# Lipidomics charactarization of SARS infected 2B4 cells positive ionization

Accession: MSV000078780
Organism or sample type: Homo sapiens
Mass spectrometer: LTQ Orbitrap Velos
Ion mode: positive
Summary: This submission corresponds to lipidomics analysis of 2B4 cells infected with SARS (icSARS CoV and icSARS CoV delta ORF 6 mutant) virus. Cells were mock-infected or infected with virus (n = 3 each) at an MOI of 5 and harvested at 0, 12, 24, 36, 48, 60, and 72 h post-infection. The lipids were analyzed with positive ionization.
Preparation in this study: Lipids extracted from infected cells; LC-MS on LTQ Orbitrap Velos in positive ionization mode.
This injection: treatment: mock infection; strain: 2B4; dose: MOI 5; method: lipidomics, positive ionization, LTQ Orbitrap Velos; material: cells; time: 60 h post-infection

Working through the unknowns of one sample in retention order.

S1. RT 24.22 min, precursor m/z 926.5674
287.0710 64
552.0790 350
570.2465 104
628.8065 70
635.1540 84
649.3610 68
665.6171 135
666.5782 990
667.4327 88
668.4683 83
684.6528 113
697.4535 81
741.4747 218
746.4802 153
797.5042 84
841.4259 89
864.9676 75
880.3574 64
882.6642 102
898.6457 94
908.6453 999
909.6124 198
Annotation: Tentative composition C49H85NO13P+. A better scan would help confirm this.

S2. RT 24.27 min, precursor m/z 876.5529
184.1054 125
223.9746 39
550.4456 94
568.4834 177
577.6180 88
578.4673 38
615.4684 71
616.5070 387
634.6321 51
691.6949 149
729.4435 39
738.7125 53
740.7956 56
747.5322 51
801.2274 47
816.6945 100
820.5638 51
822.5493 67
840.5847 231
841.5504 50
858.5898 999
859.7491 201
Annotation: Tentative composition C45H83NO13P+. Much of the strong signal is not assigned to this ion.

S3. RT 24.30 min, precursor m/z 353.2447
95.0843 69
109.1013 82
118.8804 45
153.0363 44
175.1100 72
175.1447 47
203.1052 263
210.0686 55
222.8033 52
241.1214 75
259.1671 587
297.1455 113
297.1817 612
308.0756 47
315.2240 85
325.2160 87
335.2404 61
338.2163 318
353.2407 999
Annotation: Losses from the precursor: C4H8 to 297.1817. Fragments with one fitting formula: 95.0843 C7H11+.

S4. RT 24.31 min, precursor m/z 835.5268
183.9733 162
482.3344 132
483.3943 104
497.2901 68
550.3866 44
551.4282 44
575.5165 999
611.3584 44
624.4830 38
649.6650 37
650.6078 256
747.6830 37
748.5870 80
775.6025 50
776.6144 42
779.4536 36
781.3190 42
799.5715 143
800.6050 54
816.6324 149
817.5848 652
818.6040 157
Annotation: Tentative composition C48H76NaO10+.

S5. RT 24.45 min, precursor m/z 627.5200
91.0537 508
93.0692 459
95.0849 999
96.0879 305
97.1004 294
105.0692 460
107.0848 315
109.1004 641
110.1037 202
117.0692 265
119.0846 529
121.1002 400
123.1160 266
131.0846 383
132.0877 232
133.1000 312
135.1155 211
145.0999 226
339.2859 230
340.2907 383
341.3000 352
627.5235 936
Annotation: Fragments with one fitting formula: 145.0999 C11H13+, 135.1155 C10H15+, 133.1000 C10H13+, 131.0846 C10H11+, 123.1160 C9H15+, 121.1002 C9H13+, 119.0846 C9H11+, 117.0692 C9H9+, 109.1004 C8H13+, 107.0848 C8H11+, 105.0692 C8H9+, 97.1004 C7H13+, 95.0849 C7H11+, 93.0692 C7H9+, 91.0537 C7H7+.

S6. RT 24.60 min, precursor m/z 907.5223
282.9432 194 C4H5NaO11P+
625.5028 110
647.4893 999
648.1914 35
665.4857 33
Annotation: Ion C47H81NaO13P+, likely [M+Na]+ of C47H81O13P; structure open. A better scan would help confirm this. Confidence 0.74.

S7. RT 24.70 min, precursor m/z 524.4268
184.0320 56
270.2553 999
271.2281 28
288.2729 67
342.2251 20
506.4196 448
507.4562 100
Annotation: Tentative composition C31H58NO5+. A better scan would help confirm this.

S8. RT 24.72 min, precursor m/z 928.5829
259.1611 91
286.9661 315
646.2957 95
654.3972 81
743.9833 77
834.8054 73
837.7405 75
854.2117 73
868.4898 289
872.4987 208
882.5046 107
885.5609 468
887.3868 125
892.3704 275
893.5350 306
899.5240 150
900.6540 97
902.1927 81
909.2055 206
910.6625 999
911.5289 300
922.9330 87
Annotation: Tentative composition C49H87NO13P+. A better scan would help confirm this. Much of the strong signal is not assigned to this ion.

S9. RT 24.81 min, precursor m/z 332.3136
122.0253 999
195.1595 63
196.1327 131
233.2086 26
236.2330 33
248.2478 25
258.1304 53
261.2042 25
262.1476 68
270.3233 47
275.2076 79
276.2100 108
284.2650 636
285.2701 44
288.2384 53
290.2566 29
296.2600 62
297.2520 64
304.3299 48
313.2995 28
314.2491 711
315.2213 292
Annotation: Tentative composition C19H42NO3+. A better scan would help confirm this.

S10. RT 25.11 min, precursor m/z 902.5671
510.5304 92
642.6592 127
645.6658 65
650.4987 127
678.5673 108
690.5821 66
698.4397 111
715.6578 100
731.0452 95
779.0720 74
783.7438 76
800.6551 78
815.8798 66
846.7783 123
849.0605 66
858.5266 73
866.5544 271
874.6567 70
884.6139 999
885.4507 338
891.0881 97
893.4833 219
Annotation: Tentative composition C47H85NO13P+. This ion alone may not settle the call. Much of the strong signal is not assigned to this ion.

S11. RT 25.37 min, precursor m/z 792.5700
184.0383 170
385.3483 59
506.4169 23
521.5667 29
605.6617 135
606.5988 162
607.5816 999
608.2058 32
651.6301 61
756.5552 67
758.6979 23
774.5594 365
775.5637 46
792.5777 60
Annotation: Ion formula C42H83NO10P+; adduct and structure open. A better scan would help confirm this.

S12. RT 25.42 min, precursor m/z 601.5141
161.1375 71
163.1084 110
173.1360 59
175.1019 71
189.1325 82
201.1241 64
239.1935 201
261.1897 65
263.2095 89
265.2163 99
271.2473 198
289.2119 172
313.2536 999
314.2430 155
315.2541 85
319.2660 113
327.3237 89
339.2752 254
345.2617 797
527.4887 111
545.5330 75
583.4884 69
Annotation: Tentative composition C39H69O4+.

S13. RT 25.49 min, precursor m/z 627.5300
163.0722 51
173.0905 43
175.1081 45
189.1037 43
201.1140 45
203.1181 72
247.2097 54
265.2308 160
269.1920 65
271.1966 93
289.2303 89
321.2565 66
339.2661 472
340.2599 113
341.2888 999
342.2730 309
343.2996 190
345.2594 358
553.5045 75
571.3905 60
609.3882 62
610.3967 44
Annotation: Ion formula C41H71O4+; adduct and structure open. A better scan would help confirm this.

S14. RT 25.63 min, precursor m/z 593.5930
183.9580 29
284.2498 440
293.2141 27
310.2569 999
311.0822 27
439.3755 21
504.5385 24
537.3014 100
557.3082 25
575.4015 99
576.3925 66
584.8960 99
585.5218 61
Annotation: Tentative composition C38H77N2O2+. A better scan would help confirm this. Much of the strong signal is not assigned to this ion.

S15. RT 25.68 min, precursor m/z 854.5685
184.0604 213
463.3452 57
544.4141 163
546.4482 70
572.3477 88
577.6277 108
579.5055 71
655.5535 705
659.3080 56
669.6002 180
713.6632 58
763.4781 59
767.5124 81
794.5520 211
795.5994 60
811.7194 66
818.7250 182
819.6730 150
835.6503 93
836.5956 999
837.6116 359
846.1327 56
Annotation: Tentative composition C43H85NO13P+. A better scan would help confirm this.

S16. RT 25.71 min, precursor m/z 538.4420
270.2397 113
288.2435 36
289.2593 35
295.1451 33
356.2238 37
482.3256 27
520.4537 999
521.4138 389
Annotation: Tentative composition C32H60NO5+. A better scan would help confirm this.

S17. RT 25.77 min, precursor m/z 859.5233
264.9454 31
282.9684 999
283.9200 27
577.5204 387
578.5272 31
599.5150 470
600.5007 28
603.3007 24
617.5071 63 C37H70NaO5+
840.5848 48
841.5923 59
Annotation: Ion C43H81NaO13P+, likely [M+Na]+ of C43H81O13P; structure open. Likely class: Glycerophospholipids. A better scan would help confirm this. Confidence 0.80.

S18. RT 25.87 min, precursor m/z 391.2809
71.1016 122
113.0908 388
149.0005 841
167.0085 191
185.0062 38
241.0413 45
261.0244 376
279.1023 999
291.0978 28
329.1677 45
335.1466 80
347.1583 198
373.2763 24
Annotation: Tentative composition C24H39O4+. Much of the strong signal is not assigned to this ion.

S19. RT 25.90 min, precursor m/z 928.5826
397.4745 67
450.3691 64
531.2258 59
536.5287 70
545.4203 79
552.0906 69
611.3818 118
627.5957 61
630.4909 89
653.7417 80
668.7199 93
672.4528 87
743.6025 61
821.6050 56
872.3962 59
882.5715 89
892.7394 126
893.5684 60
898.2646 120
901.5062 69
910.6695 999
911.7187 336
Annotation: Tentative composition C49H87NO13P+. A better scan would help confirm this. Much of the strong signal is not assigned to this ion.

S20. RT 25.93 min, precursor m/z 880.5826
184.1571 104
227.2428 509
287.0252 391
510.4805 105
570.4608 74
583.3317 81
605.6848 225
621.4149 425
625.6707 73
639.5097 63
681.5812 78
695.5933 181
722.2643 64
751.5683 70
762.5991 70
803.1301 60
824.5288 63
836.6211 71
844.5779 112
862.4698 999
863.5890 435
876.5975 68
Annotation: Tentative composition C45H87NO13P+. A better scan would help confirm this.

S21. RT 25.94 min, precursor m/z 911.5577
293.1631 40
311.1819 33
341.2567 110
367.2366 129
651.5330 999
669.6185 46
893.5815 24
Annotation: Tentative composition C49H84O13P+.

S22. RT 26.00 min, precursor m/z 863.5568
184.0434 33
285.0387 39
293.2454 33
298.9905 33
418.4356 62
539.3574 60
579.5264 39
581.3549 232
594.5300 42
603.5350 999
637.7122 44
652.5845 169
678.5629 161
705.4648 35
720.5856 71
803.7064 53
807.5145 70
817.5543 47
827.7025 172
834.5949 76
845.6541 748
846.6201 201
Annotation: Tentative composition C45H84O13P+.
